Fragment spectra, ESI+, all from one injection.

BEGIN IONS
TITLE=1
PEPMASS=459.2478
57.0335 4
57.0699 12 C4H9+
71.0855 11 C5H11+
81.0699 4
83.0856 4 C6H11+
85.1012 7 C6H13+
95.0856 6 C7H11+
109.1012 4 C8H13+
146.9818 100 C2H5NaO4P+
257.2477 3
313.2738 66 C19H37O3+
459.2479 63 C21H41NaO7P+ precursor
END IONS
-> Ion formula probably C21H41NaO7P+. Likely class: Glycerophospholipids. Estimated probability 0.59.
Structure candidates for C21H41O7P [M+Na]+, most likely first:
CCCCCCCCCCCCCCCC(=O)OCC(O)COP1(=O)OCCO1 (in silico): 12%
none of these: 88%

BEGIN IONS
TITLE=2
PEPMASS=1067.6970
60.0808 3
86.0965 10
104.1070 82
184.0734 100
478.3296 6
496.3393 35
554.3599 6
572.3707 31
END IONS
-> Fragments with one fitting formula: 104.1070 C5H14NO+, 86.0965 C5H12N+. Often a marker: 104.1070 (choline); isomers are possible.

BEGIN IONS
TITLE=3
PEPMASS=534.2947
86.0965 14 C5H12N+
104.1070 100 C5H14NO+
475.2215 52 C21H41KO7P+
534.2950 74 C24H50KNO7P+ precursor
END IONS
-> Probably LPC 16:0, C24H50NO7P, as [M+K]+. Estimated probability 0.82.

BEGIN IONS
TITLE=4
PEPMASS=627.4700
86.0965 4
104.1069 39 C5H14NO+
184.0733 46 C5H15NO4P+
478.3280 10
496.3391 100 C24H51NO7P+
END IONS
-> Likely formula C31H64NO8P ([M+NH4]+, ion C31H68N2O8P+). Likely class: Glycerophospholipids. Estimated probability 0.80.
Structure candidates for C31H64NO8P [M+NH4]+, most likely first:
CCCCCCCCCCCCCCCC(=O)OCC(COP(=O)([O-])OCC[N+](C)(C)C)OC(O)CCCCCC (in silico): 7%
CCCCCCCCCCCCCCCC(=O)OCC(COP(=O)([O-])OCC[N+](C)(C)C)OCCCCCCCO (in silico): 6%
none of these: 87%

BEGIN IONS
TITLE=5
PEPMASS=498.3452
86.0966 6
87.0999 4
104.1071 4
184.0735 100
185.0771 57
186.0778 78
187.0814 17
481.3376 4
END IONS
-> Ion formula probably C24H51NO7P+. The selected precursor is its M+2 isotope peak.

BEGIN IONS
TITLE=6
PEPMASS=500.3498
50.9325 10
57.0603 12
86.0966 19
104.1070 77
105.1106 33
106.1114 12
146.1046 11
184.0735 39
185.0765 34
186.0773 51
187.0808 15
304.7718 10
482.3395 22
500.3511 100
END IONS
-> Precursor loses H2O to 482.3395. Fragments with one fitting formula: 104.1070 C5H14NO+, 86.0966 C5H12N+. Often a marker: 104.1070 (choline); isomers are possible.

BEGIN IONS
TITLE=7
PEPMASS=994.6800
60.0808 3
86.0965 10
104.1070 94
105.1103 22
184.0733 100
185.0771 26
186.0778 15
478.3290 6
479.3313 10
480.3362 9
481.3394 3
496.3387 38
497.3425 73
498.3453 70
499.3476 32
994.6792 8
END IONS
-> Fragments with one fitting formula: 104.1070 C5H14NO+, 86.0965 C5H12N+. Often a marker: 104.1070 (choline); isomers are possible.

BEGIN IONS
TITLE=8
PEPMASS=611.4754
104.1069 98 C5H14NO+
113.0815 11
114.9139 11
184.0735 100 C5H15NO4P+
476.9826 12
496.3388 77 C24H51NO7P+
567.5172 10
END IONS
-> Probably PC O-23:0, C31H64NO7P, as [M+NH4]+. Estimated probability 0.73.

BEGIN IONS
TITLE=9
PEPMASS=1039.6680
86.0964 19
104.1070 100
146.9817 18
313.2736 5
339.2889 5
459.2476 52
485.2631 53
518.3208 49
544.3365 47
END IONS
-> Fragments with one fitting formula: 104.1070 C5H14NO+, 86.0964 C5H12N+. Often a marker: 104.1070 (choline); isomers are possible.

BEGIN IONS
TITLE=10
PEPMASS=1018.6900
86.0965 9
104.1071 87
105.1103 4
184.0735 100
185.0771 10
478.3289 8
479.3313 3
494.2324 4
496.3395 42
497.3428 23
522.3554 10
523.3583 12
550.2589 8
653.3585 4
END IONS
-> Fragments with one fitting formula: 104.1071 C5H14NO+, 86.0965 C5H12N+. Often a marker: 104.1071 (choline); isomers are possible.

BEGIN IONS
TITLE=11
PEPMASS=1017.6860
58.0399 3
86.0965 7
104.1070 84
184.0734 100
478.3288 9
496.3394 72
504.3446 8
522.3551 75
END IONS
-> Fragments with one fitting formula: 104.1070 C5H14NO+, 86.0965 C5H12N+. Often a marker: 104.1070 (choline); isomers are possible.

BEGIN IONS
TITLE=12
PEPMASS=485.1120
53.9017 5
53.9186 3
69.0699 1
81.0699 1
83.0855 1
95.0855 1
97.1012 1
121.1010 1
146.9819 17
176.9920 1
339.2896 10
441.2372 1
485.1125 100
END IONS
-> Fragments with one fitting formula: 95.0855 C7H11+, 83.0855 C6H11+, 69.0699 C5H9+.

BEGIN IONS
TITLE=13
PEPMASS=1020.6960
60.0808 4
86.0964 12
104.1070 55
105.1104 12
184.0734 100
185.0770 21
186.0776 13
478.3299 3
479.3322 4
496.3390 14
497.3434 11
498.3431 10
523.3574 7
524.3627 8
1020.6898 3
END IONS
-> Fragments with one fitting formula: 104.1070 C5H14NO+, 86.0964 C5H12N+. Often a marker: 104.1070 (choline); isomers are possible.

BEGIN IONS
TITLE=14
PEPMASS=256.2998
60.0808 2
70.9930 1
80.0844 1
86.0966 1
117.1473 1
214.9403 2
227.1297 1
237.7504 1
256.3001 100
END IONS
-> Composition C17H38N+; not identified further.

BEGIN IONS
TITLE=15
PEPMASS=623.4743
75.0088 27
104.1070 34 C5H14NO+
184.0734 100 C5H15NO4P+
428.4071 26
END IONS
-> Probably SM 27:0;O3, C32H67N2O7P, as [M+H]+. Estimated probability 0.74.
